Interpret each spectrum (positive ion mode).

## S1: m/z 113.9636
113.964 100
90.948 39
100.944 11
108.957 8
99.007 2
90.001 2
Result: Likely inorganic or metal-containing ion. Estimated probability 0.80. tR 14.8 min.

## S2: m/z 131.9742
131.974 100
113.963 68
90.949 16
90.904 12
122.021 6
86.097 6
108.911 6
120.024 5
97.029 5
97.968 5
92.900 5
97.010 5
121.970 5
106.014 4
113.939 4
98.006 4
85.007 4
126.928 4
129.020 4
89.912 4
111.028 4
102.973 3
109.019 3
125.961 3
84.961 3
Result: Likely inorganic or metal-containing ion. Estimated probability 0.65. tR 14.8 min.

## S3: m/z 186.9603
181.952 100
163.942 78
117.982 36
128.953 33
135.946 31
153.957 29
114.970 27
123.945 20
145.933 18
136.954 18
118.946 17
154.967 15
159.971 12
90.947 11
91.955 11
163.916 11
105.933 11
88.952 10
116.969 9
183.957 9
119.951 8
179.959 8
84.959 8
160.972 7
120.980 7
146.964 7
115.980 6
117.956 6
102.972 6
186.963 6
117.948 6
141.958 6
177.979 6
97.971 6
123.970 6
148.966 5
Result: Likely inorganic or metal-containing ion. This scan alone may not settle the call. Estimated probability 0.78. tR 15.0 min.

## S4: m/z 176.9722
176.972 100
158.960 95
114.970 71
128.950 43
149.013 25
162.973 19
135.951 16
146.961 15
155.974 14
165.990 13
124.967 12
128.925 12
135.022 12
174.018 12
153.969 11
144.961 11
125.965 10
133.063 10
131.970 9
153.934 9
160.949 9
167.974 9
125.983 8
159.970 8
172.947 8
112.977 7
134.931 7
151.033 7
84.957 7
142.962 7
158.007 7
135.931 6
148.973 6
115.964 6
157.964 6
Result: Mass differences fit H2O to 158.960, CH2O to 146.961. Ion formula probably CH7O6P2+. This scan alone may not settle the call. Estimated probability 0.70. tR 14.9 min.
Chance of each structure for CH6O6P2 [M+H]+: Medronic acid, O=P(O)(O)CP(=O)(O)O, p=0.31; something else, p=0.69

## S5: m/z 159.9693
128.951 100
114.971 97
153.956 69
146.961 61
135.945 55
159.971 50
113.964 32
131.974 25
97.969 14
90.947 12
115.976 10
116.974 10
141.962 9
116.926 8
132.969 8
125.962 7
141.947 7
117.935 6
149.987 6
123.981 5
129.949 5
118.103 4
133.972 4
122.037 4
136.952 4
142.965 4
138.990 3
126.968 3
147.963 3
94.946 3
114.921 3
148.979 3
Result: Likely inorganic or metal-containing ion. Estimated probability 0.80. tR 14.9 min.

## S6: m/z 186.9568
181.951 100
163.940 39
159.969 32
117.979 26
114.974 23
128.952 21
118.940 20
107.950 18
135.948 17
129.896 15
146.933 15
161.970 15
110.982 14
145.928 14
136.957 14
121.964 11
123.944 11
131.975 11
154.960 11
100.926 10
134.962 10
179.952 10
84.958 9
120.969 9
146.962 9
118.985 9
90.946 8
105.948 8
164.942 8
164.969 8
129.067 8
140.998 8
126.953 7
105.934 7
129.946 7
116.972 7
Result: Likely inorganic or metal-containing ion. Estimated probability 0.65. tR 15.0 min.

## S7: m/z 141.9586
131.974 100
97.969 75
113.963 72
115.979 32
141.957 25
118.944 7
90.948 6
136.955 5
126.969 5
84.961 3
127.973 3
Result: Likely inorganic or metal-containing ion. Estimated probability 0.80. tR 14.9 min.

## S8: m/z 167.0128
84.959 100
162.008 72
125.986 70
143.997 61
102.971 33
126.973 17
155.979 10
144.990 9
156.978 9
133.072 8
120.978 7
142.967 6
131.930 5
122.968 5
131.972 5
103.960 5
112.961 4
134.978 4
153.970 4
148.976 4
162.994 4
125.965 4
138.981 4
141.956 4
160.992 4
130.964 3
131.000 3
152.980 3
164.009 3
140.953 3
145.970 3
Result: Likely inorganic or metal-containing ion. Estimated probability 0.80. tR 14.9 min.

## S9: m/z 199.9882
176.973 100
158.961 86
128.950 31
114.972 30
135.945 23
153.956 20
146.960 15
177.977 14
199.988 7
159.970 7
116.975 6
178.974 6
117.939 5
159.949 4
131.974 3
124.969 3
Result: Likely inorganic or metal-containing ion. Estimated probability 0.80. tR 14.9 min.

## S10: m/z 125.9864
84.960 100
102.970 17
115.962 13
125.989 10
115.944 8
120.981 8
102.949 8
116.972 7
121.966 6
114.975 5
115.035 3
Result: Probably not a sample metabolite as such: calcium adduct ion, CaC3H4NO2+. Estimated probability 0.65. tR 14.9 min.

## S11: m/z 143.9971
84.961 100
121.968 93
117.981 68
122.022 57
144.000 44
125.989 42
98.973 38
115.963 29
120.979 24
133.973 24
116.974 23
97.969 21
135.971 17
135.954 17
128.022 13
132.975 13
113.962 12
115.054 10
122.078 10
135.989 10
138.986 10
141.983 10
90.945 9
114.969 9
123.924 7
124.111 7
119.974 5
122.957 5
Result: Likely inorganic or metal-containing ion. Estimated probability 0.80. tR 14.8 min.

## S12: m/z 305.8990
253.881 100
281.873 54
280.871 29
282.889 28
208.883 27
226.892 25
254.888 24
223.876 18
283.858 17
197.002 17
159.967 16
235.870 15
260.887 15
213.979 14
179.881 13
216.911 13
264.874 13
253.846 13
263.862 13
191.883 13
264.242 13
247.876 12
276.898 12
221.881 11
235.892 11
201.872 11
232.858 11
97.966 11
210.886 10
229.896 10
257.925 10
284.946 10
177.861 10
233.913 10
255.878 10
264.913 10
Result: Likely inorganic or metal-containing ion. Estimated probability 0.65. tR 14.9 min.

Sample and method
Organism or sample type: Mus musculus
Acquired on: maXis
Study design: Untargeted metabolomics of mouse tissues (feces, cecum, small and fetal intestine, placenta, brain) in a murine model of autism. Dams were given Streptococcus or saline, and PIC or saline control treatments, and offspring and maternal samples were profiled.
Material: fetal intestine
Treatment: Streptococcus with saline
Project: CalTech murine model autism study
